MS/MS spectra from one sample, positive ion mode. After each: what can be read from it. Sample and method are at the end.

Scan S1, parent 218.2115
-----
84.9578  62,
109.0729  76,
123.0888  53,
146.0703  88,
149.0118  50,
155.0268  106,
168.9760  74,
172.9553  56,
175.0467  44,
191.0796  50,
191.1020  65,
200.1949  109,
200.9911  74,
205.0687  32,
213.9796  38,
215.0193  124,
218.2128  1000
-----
Tentative composition C12H28NO2+. This scan alone may not settle the call. RT = 2.7 min

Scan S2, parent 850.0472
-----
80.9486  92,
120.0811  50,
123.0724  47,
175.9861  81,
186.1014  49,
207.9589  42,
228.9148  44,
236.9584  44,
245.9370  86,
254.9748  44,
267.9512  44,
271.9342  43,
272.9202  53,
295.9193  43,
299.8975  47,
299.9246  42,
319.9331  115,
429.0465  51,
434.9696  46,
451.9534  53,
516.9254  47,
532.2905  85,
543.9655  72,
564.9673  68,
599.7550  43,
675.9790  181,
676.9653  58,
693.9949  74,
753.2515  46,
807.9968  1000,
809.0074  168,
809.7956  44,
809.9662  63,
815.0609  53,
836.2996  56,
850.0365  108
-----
Mass differences fit C3H6 to 807.9968. No confident formula. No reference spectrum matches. RT = 2.8 min

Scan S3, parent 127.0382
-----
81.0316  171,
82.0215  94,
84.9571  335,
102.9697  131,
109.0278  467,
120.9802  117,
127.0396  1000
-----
The ion is C6H7O3+. RT = 2.8 min

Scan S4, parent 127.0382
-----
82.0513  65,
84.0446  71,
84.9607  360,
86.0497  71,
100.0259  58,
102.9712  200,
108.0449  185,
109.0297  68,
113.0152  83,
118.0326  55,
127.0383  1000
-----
The ion is C6H7O3+. This scan alone may not settle the call. RT = 2.8 min

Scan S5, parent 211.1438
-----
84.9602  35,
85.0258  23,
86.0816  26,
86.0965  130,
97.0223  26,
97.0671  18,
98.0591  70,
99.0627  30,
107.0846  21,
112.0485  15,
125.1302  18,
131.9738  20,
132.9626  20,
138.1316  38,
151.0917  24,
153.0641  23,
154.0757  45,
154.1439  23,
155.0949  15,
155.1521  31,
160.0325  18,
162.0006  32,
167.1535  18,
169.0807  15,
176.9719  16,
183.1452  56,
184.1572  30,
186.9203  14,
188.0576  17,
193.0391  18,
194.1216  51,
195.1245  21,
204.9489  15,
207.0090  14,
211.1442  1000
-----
Tentative composition C11H19N2O2+. RT = 2.9 min

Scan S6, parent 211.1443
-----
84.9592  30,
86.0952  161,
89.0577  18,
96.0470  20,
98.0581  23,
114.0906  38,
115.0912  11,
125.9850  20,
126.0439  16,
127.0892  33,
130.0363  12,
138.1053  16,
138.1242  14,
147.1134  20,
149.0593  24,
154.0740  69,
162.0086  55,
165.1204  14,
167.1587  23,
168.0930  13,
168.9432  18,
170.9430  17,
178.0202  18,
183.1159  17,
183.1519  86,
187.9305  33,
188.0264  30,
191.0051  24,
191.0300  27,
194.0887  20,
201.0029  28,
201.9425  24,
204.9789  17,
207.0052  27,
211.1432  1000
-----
[M+H]+ of C11H18N2O2; a weak lead is Cyclo(proline-leucine), CC(C)CC1NC(=O)C2CCCN2C1=O or something close to it. RT = 2.9 min

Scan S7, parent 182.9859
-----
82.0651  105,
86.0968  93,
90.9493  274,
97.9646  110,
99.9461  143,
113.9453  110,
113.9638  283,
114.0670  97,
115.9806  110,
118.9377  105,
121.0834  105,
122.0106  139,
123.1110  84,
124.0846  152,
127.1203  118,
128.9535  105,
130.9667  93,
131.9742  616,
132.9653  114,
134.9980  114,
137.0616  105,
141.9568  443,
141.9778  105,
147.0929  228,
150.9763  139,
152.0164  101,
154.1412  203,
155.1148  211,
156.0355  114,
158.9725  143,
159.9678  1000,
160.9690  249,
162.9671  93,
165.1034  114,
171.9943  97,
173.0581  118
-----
Mass differences fit 3 H2O to 128.9535. No confident formula. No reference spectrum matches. RT = 3.0 min

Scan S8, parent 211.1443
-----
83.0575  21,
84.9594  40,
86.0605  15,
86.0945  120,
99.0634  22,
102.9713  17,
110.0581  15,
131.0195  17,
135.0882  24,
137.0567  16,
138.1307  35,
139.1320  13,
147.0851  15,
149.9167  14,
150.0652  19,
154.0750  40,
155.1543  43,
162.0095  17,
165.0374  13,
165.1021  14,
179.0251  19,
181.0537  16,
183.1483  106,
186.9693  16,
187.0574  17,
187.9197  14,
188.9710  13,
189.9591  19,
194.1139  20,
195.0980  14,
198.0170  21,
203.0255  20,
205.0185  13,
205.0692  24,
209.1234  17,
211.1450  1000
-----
Tentative composition C11H19N2O2+. RT = 3.0 min

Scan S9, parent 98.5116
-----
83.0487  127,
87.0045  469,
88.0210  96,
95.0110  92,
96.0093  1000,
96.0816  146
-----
No confident formula. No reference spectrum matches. RT = 3.0 min

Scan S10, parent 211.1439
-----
84.9609  20,
86.0970  193 C5H12N+,
98.0575  70,
99.0636  31,
102.9716  23,
114.0908  72 C6H12NO+,
123.0542  21 C6H7N2O+,
123.1183  14,
127.0868  25 C6H11N2O+,
138.1286  13 C9H16N+,
139.1245  17,
140.1453  17,
143.9946  30,
149.1097  12,
149.9362  18,
154.0747  38,
155.0023  10,
155.1037  16,
156.1518  20,
167.1173  16 C9H15N2O+,
171.1122  16 C8H15N2O2+,
183.1549  18,
185.1622  17,
187.0058  20,
188.9245  12,
188.9919  20,
192.1105  21,
194.9857  25,
200.9952  16,
204.0389  13,
205.9473  14,
211.1444  1000 C11H19N2O2+ (precursor)
-----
Tentative composition C11H19N2O2+. RT = 3.0 min

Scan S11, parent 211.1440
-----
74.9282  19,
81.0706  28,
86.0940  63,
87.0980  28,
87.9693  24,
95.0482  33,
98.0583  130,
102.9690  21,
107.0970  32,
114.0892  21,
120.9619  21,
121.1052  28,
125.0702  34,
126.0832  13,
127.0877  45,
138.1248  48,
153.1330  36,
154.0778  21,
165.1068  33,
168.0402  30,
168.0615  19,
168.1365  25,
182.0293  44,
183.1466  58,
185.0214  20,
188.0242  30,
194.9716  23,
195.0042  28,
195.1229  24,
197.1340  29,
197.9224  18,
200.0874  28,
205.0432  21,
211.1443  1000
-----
[M+H]+ of C11H18N2O2; a weak lead is Cyclo(proline-leucine), CC(C)CC1NC(=O)C2CCCN2C1=O or something close to it. RT = 3.0 min

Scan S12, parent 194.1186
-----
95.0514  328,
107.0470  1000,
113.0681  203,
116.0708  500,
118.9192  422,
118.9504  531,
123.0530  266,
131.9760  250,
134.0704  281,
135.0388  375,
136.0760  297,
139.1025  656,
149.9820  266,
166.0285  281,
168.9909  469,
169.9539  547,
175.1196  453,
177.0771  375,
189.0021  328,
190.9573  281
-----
Mass differences fit C6H6 to 116.0708. No confident formula. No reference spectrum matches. RT = 3.0 min

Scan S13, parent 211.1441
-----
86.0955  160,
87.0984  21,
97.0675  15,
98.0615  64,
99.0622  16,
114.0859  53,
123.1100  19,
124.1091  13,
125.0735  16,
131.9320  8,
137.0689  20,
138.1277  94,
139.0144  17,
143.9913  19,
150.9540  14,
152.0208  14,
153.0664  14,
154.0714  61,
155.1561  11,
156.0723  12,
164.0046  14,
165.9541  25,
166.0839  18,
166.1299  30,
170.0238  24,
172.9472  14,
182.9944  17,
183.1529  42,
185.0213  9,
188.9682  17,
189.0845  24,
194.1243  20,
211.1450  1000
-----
[M+H]+ of C11H18N2O2; a weak lead is Cyclo(proline-leucine), CC(C)CC1NC(=O)C2CCCN2C1=O or something close to it. RT = 3.1 min

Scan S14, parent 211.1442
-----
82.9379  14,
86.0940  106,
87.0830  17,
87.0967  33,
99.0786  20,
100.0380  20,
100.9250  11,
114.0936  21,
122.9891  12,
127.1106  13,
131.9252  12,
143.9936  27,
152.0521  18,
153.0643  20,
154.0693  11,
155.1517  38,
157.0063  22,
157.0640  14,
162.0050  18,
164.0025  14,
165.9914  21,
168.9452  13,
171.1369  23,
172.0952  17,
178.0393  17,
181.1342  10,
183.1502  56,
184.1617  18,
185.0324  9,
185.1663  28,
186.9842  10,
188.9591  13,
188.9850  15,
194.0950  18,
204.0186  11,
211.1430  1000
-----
Tentative composition C11H19N2O2+. RT = 3.1 min

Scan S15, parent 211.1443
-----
84.9599  14,
86.0601  18 C4H8NO+,
86.0952  149 C5H12N+,
97.9908  9,
98.0599  33 C5H8NO+,
114.0912  14 C6H12NO+,
125.0722  14 C6H9N2O+,
126.1337  17,
127.0899  16,
130.0504  12,
133.0757  12 C8H9N2+,
137.0681  13,
138.1266  69 C9H16N+,
143.9973  28,
146.9925  11,
151.0601  14,
153.0058  11,
153.8955  14,
154.0743  41,
155.0748  7,
155.1545  25 C9H19N2+,
162.0045  29,
166.1187  13,
167.1564  9,
167.9546  12,
169.0568  10,
169.9443  9,
176.9812  13,
182.1058  12,
183.1488  41 C10H19N2O+,
194.1199  22,
195.1202  9,
195.1281  13,
198.1374  10,
201.0561  20,
211.1457  1000 C11H19N2O2+ (precursor)
-----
[M+H]+ of C11H18N2O2; a weak lead is Cyclo(proline-leucine), CC(C)CC1NC(=O)C2CCCN2C1=O or something close to it. Class: Carboxylic acids and derivatives. RT = 3.2 min.
Ranked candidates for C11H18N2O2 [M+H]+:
  Cyclo(proline-leucine), CC(C)CC1NC(=O)C2CCCN2C1=O, p=56%
  not listed, p=44%

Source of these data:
Instrument: maXis 4G
Run type: blank
Dataset: AMG Bloom Attack
Keywords: bacteria, cultures, bloom
